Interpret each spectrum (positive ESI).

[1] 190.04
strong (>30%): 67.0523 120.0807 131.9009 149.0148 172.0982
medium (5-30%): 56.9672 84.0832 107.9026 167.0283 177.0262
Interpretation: Reads as inorganic or metal-containing ion. A better scan would help confirm this. (p = 0.78) The spectrum may be mixed. Retention time: 3.2 min.

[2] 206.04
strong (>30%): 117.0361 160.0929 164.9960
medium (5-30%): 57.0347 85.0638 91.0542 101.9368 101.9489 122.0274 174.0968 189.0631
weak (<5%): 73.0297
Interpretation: Reads as siloxane background ion. A better scan would help confirm this. (p = 0.93). Retention time: 3.2 min.

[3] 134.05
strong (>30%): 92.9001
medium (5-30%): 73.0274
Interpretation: Reads as inorganic or metal-containing ion. A better scan would help confirm this. (p = 0.78). Retention time: 3.2 min.

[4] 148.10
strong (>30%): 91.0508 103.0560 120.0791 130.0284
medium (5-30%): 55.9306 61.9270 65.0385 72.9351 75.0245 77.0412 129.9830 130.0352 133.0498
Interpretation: Reads as inorganic or metal-containing ion. A better scan would help confirm this. (p = 0.78). Retention time: 3.2 min.

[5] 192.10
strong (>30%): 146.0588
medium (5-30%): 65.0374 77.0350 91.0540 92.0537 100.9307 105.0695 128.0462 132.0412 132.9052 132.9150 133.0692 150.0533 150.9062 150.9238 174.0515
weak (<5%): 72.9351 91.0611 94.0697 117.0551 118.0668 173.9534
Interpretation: Reads as inorganic or metal-containing ion. A better scan would help confirm this. (p = 0.78). Retention time: 3.2 min.

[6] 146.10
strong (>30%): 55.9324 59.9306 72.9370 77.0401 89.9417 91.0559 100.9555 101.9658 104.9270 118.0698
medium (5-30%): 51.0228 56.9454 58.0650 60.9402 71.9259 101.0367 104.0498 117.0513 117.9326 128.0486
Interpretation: Reads as inorganic or metal-containing ion. A better scan would help confirm this. (p = 0.78). Retention time: 3.2 min.

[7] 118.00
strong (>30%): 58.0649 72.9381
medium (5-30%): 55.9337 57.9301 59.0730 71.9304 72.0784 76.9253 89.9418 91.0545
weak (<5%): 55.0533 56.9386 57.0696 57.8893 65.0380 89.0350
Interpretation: Reads as inorganic or metal-containing ion. A better scan would help confirm this. (p = 0.78). Retention time: 3.2 min.

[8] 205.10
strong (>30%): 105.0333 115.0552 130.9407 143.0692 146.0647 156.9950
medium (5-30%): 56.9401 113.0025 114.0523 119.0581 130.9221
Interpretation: Reads as inorganic or metal-containing ion. A better scan would help confirm this. (p = 0.78) The spectrum may be mixed. Retention time: 3.2 min.

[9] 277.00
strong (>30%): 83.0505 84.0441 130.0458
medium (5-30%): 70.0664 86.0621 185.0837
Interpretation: Reads as inorganic or metal-containing ion. A better scan would help confirm this. (p = 0.78). Retention time: 3.2 min.

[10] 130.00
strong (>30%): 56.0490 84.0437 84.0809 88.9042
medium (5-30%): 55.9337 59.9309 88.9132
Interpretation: Reads as inorganic or metal-containing ion. A better scan would help confirm this. (p = 0.78). Retention time: 3.2 min.

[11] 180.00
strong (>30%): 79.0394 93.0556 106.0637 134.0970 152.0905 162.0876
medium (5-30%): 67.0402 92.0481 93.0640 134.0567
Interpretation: Reads as inorganic or metal-containing ion. A better scan would help confirm this. (p = 0.78). Retention time: 3.2 min.

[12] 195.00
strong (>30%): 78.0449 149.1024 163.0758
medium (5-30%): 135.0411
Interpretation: Reads as inorganic or metal-containing ion. A better scan would help confirm this. (p = 0.78). Retention time: 3.2 min.

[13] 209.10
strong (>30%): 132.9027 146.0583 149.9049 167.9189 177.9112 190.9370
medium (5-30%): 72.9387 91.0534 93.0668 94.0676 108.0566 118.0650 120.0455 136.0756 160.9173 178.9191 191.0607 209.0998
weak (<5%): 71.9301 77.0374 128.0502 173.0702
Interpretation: Reads as inorganic or metal-containing ion. A better scan would help confirm this. (p = 0.78). Retention time: 3.2 min.

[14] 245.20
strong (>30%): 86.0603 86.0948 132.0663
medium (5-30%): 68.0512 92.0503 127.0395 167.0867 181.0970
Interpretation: Reads as inorganic or metal-containing ion. A better scan would help confirm this. (p = 0.78). Retention time: 3.2 min.

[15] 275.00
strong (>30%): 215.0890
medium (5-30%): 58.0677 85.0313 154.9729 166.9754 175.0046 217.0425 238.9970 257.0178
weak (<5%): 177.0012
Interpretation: Reads as inorganic or metal-containing ion. A better scan would help confirm this. (p = 0.78). Retention time: 3.2 min.

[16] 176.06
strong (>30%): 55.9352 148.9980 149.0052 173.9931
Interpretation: Reads as inorganic or metal-containing ion. A better scan would help confirm this. (p = 0.78). Retention time: 3.2 min.

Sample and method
Organism: Mus musculus
MS platform: ABI Sciex 5600 TripleTOF
Sample metadata: treatment: none (chow diet); material: serum; genotype: Ahr knockout (Ahr-/-); chromatography: Reversed phase; ACQUITY UPLC BEH C18 (100 x 2.1mm,1.7um)
Title: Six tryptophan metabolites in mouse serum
